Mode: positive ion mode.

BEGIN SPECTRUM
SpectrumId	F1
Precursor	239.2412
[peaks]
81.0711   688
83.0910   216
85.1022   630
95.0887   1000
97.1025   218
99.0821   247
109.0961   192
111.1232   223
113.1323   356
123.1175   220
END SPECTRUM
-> Ion C16H31O+, likely [M+H-H2O]+ of C16H32O2; structure open. Class: Fatty Acyls. A better scan would help confirm this. Eluted at 7.4 min.
Peak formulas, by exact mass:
81.0711 = C6H9+
85.1022 = C6H13+
97.1025 = C7H13+
99.0821 = C6H11O+
113.1323 = C8H17+
123.1175 = C9H15+
Structure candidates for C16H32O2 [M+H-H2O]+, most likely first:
30% Palmitic acid, CCCCCCCCCCCCCCCC(=O)O
4% 1-hydroxyhexadecan-4-one, CCCCCCCCCCCCC(=O)CCCO
66% not listed

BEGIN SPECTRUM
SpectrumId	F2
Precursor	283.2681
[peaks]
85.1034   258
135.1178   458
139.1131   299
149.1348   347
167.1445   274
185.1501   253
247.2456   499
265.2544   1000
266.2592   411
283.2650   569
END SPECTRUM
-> Composition C18H35O2+; not identified further. A better scan would help confirm this. Eluted at 7.5 min.
Peak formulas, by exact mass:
135.1178 = C10H15+
139.1131 = C9H15O+
149.1348 = C11H17+
167.1445 = C11H19O+
247.2456 = C18H31+ loss of 2 H2O
265.2544 = C18H33O+ loss of H2O
283.2650 = C18H35O2+ (precursor)

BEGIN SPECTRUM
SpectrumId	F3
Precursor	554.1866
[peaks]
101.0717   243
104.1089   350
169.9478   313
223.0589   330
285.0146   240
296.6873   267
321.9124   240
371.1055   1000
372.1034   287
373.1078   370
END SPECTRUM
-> Fragments with one fitting formula: 104.1089 C5H14NO+, 101.0717 C4H9N2O+. Possible markers: 104.1089 (choline). Eluted at 7.4 min.

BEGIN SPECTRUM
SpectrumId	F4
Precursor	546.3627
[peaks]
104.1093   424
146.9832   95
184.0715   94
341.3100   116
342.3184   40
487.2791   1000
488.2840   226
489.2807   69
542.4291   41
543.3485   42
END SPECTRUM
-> A weak lead: LPC 18:0, C26H54NO7P, [M+Na]+. Eluted at 6.7 min.
Peak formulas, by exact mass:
487.2791 = C23H45NaO7P+ loss of C3H9N

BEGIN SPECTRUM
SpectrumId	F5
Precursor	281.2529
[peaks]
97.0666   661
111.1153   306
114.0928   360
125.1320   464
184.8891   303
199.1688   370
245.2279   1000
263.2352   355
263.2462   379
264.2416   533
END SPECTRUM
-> No confident match or formula. Eluted at 7.1 min.

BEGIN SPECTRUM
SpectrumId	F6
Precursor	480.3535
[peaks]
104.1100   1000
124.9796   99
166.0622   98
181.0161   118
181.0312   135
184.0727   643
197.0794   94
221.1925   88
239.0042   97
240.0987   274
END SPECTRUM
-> Composition C24H51NO6P+; not identified further. A better scan would help confirm this. Eluted at 6.3 min.

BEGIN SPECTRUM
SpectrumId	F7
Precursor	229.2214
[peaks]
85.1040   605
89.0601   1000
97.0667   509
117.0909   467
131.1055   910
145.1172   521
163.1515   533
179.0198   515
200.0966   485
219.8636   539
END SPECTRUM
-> Unassigned. Eluted at 6.8 min.

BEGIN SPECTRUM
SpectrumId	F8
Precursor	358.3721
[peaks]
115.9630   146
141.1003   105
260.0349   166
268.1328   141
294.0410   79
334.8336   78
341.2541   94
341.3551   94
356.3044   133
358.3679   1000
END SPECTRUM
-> Ion formula probably C22H48NO2+. A better scan would help confirm this. Eluted at 6.0 min.

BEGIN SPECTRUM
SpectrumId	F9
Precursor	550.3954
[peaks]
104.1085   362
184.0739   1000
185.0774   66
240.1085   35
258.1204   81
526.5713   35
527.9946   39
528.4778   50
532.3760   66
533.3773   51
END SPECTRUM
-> A weak lead: LPC 20:1, C28H56NO7P, [M+H]+. A better scan would help confirm this. Eluted at 6.9 min.
Peak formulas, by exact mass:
104.1085 = C5H14NO+
184.0739 = C5H15NO4P+
532.3760 = C28H55NO6P+ loss of H2O

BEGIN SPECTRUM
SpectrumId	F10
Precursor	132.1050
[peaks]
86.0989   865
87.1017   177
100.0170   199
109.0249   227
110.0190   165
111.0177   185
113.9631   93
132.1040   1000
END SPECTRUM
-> Neutral losses: CH2O2 to 86.0989. Eluted at 6.7 min.

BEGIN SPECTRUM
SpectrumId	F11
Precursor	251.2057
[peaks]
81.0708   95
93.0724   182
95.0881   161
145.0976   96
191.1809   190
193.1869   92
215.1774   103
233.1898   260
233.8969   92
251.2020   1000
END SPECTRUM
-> No confident match or formula. Eluted at 6.3 min.

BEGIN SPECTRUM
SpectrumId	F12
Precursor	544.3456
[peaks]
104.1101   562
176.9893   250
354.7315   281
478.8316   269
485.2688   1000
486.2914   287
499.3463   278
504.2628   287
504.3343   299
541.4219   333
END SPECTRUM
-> Ion formula probably C26H52NNaO7P+. A better scan would help confirm this. Eluted at 6.2 min.

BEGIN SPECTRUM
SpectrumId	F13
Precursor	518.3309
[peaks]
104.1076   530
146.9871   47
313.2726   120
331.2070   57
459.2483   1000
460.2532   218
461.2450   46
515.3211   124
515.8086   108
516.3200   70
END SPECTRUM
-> A weak lead: LPC 16:0, C24H50NO7P, [M+Na]+. A better scan would help confirm this. Eluted at 6.0 min.
Peak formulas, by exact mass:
104.1076 = C5H14NO+
313.2726 = C19H37O3+
459.2483 = C21H41NaO7P+ loss of C3H9N

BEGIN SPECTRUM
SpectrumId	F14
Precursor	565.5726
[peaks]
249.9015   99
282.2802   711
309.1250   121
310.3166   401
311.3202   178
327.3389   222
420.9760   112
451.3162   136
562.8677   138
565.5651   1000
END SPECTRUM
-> Composition C36H73N2O2+; not identified further. A better scan would help confirm this. Eluted at 7.6 min.

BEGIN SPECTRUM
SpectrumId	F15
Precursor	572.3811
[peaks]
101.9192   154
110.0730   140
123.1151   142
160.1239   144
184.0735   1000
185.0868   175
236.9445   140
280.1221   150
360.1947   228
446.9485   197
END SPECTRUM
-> Composition C30H55NO7P+; not identified further. A better scan would help confirm this. Eluted at 6.3 min.

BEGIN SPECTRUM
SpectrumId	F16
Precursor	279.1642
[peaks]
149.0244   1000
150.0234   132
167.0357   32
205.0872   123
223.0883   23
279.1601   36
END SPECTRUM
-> Ion C16H23O4+, likely [M+H]+ of C16H22O4; structure open. A better scan would help confirm this. Eluted at 6.1 min.
Peak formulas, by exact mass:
149.0244 = C8H5O3+
205.0872 = C12H13O3+ loss of C4H10O
279.1601 = C16H23O4+ (precursor)
Structure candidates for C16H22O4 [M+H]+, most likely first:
30% Dibutyl phthalate, CCCCOC(=O)c1ccccc1C(=O)OCCCC
13% Diisobutyl phthalate, CC(C)COC(=O)c1ccccc1C(=O)OCC(C)C
3% MEHP, CCCCC(CC)COC(=O)c1ccccc1C(=O)O
54% not listed

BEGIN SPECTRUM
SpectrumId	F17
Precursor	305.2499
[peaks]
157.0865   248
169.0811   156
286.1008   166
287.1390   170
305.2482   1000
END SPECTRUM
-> Composition C18H34NaO2+; not identified further. Another ion of the same compound would help confirm this. Eluted at 7.5 min.

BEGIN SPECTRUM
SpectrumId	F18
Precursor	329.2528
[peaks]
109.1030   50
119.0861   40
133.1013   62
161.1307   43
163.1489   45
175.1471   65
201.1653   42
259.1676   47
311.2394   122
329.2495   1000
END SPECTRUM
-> Ion formula probably C22H33O2+. Eluted at 7.0 min.
Peak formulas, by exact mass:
109.1030 = C8H13+
119.0861 = C9H11+
133.1013 = C10H13+
163.1489 = C12H19+
175.1471 = C13H19+
201.1653 = C15H21+
259.1676 = C17H23O2+ loss of C5H10
311.2394 = C22H31O+ loss of H2O
329.2495 = C22H33O2+ (precursor)

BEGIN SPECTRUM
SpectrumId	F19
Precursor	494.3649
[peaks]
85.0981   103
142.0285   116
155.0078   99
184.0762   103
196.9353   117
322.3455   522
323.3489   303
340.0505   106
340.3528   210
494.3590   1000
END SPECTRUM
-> A weak lead: LPE O-20:1, C25H52NO6P, [M+H]+. Eluted at 7.3 min.

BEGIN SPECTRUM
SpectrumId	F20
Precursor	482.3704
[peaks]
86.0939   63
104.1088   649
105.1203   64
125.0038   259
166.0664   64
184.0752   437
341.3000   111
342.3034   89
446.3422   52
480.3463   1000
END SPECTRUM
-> Probably LPC O-16:0, C24H52NO6P, as [M+H]+. Eluted at 6.3 min.
Peak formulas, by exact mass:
104.1088 = C5H14NO+
342.3034 = C20H40NO3+
446.3422 = C24H49NO4P+ loss of 2 H2O

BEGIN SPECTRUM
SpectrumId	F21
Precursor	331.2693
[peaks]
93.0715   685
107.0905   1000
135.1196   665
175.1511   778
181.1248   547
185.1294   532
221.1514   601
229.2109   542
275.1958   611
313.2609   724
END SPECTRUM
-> Fragments with one fitting formula: 93.0715 C7H9+. Eluted at 7.1 min.

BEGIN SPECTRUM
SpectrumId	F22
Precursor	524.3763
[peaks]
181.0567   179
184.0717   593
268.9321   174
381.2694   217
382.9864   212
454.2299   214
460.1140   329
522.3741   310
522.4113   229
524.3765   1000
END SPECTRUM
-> Ion formula probably C26H55NO7P+. Eluted at 7.5 min.

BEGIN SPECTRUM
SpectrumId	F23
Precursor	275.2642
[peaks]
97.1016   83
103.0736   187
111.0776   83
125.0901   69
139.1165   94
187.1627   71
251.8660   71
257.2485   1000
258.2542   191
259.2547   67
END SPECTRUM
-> Unassigned. Eluted at 7.4 min.

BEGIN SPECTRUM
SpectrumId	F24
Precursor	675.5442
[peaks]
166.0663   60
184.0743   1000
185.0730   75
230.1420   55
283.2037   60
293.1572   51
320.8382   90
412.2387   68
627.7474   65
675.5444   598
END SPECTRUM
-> Ion C37H76N2O6P+, likely [M+H]+ of C37H75N2O6P; structure open. Eluted at 6.7 min.
Peak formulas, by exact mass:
166.0663 = C12H8N+
184.0743 = C5H15NO4P+

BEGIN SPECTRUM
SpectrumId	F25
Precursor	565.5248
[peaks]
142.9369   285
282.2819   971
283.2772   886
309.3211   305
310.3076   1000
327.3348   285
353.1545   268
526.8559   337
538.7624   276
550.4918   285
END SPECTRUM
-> Ion formula probably C36H69O4+. A better scan would help confirm this. Eluted at 7.5 min.

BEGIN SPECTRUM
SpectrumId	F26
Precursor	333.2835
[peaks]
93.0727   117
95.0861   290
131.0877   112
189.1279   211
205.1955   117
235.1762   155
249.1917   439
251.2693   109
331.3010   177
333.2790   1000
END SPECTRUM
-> Ion formula probably C22H37O2+. A better scan would help confirm this. Eluted at 7.4 min.

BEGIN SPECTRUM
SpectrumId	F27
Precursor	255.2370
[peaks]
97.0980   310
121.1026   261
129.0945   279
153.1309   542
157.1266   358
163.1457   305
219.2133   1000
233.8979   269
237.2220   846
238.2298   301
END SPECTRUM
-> Neutral losses: 2 H2O to 219.2133. Eluted at 6.9 min.

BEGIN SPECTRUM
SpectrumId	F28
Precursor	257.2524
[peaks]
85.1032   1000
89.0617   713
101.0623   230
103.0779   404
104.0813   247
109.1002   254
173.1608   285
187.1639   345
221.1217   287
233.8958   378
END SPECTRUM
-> Ion formula probably C16H33O2+. A better scan would help confirm this. Eluted at 7.4 min.

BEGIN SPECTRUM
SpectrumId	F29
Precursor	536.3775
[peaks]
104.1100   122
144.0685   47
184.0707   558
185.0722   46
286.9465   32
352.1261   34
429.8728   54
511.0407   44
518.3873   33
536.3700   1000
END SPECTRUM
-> Ion formula probably C27H55NO7P+. Eluted at 6.5 min.

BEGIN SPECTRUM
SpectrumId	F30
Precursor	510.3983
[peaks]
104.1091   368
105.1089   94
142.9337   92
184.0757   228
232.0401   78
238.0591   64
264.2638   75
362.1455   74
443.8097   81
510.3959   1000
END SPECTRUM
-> Ion C26H57NO6P+, likely [M+H]+ of C26H56NO6P; structure open. Eluted at 7.2 min.

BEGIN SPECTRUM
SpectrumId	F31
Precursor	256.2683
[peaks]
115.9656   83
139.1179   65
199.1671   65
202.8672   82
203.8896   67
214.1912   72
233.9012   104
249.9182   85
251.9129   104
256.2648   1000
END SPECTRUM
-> Ion formula probably C16H34NO+. The call may need more than this one scan. Eluted at 7.0 min.

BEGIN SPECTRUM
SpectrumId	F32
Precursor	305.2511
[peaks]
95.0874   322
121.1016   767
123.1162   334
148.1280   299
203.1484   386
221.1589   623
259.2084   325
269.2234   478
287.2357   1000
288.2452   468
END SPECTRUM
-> Composition C20H33O2+; not identified further. Eluted at 7.0 min.

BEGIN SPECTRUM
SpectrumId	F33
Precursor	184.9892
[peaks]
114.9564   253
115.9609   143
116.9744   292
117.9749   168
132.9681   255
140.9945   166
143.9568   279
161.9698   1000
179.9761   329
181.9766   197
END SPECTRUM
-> Reads as inorganic or metal-containing ion. Eluted at 6.9 min.

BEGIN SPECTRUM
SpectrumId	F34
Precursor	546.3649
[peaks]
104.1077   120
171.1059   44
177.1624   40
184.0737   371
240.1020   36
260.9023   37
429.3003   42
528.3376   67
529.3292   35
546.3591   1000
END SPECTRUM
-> A weak lead: LPC 20:3, C28H52NO7P, [M+H]+. A better scan would help confirm this. Eluted at 6.0 min.
Peak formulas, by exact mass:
104.1077 = C5H14NO+
184.0737 = C5H15NO4P+
529.3292 = C28H50O7P+ loss of NH3
546.3591 = C28H53NO7P+ (precursor)

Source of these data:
Source: Homo sapiens
MS platform: maXis
Preparation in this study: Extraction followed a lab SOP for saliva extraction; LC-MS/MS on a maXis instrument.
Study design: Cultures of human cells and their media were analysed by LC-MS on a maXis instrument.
Material: cell culture
Method: maXis
Data set: Human cell cultures
Repository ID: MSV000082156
